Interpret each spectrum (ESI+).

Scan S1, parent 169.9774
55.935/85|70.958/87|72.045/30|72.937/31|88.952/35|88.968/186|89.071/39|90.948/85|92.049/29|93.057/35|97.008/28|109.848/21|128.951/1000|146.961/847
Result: Likely inorganic or metal-containing ion. (p = 0.80). Retention 3.3 min.

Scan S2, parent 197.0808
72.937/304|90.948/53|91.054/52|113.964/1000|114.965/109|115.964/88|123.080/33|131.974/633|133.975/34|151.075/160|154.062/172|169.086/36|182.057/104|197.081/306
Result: C10H13O4+; most likely C10H12O4 as [M+H]+. No structure assigned. Much of the strong signal is not assigned to this ion. Retention 3.3 min.

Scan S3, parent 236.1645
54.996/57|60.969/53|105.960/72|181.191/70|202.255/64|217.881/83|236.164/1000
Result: Tentative composition C14H22NO2+. Retention 3.3 min.

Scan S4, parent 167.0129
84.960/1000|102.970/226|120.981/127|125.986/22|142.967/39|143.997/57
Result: Likely inorganic or metal-containing ion. (p = 0.80). Retention 3.3 min.

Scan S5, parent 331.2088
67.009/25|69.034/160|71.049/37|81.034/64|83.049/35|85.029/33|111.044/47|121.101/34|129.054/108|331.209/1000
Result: Tentatively PPG (5), CC(O)COC(C)COC(C)COC(C)COC(C)CO (C15H32O6, [M+Na]+). This ion alone may not settle the call. (p = 0.69). Retention 3.4 min.
Peak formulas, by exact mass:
69.034 C4H5O+
71.049 C4H7O+
81.034 C5H5O+
83.049 C5H7O+
85.029 C4H5O2+
111.044 C6H7O2+
121.101 C9H13+
129.054 C6H9O3+
331.209 C15H32NaO6+ (precursor)

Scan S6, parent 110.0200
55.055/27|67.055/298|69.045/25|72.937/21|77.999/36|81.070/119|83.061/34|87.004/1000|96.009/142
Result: Reads as magnesium adduct ion (MgC2H4N3O+). This scan alone may not settle the call. (p = 0.90). Retention 3.4 min.

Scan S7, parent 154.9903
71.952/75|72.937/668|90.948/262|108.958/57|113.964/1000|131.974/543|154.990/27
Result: Likely inorganic or metal-containing ion. (p = 0.80). Retention 3.5 min.

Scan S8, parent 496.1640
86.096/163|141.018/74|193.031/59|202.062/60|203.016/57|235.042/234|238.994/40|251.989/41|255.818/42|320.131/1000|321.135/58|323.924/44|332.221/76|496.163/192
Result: Neutral losses: C6H8O6 to 320.131. Fragments with one fitting formula: 141.018 C6H5O4+, 86.096 C5H12N+. Tentative formulas, best first: C23H30NO9S+ (86% of fragment height). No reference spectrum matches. Retention 3.6 min.

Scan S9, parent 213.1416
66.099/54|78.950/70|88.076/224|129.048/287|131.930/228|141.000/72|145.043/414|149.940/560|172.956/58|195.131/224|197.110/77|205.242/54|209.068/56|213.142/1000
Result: Neutral losses: H2O to 195.131. No confident formula. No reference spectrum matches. Retention 3.6 min.

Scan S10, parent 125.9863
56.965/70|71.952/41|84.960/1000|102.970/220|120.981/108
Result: Reads as calcium adduct ion (CaC3H4NO2+). (p = 0.65). Retention 3.6 min.

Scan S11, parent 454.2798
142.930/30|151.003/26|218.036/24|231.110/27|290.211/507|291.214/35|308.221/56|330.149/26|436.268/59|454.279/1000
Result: C24H40NO7+; most likely C24H39NO7 as [M+H]+. No structure assigned. (p = 0.85). Retention 3.6 min.
Peak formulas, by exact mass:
290.211 C18H28NO2+
436.268 C24H38NO6+ (loss of H2O)
454.279 C24H40NO7+ (precursor)

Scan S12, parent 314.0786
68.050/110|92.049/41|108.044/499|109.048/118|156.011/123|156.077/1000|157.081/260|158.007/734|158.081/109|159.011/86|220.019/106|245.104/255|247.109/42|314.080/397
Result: Fragments with one fitting formula: 156.077 C6H10N3O2+, 108.044 C6H6NO+, 68.050 C4H6N+. No confident formula. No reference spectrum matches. Retention 3.6 min.

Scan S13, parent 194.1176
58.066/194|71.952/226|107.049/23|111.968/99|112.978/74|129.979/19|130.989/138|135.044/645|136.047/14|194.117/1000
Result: C11H16NO2+; most likely C11H16NO2 as [M]+. No structure assigned. (p = 0.81). Retention 3.7 min.
Peak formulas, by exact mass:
58.066 C3H8N+
135.044 C8H7O2+ (loss of C3H9N)
194.117 C11H16NO2+ (precursor)
Candidates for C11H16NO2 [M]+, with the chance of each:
(4-carboxyphenyl)methyl-trimethylazanium, C[N+](C)(C)Cc1ccc(C(=O)O)cc1: 48%
(3-carboxyphenyl)methyl-trimethylazanium, C[N+](C)(C)Cc1cccc(C(=O)O)c1: 3%
none of these: 49%

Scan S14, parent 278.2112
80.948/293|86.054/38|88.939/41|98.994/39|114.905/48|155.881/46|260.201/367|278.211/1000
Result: The ion is C17H28NO2+. Retention 3.8 min.

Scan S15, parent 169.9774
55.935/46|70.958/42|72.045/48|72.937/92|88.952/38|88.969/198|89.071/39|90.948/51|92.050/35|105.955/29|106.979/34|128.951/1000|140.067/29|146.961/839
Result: Likely inorganic or metal-containing ion. (p = 0.80). Retention 3.8 min.

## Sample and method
Sample origin: Homo sapiens
Instrument: Q Exactive
Sample: extract: methanol-water (4:1); method: C18 positive mode Q Exactive; clinical group: sleep deprivation; material: blood plasma; sampling clock time: 5:20; time: Visit2
Data set: ONR Primary - Human-Plasma
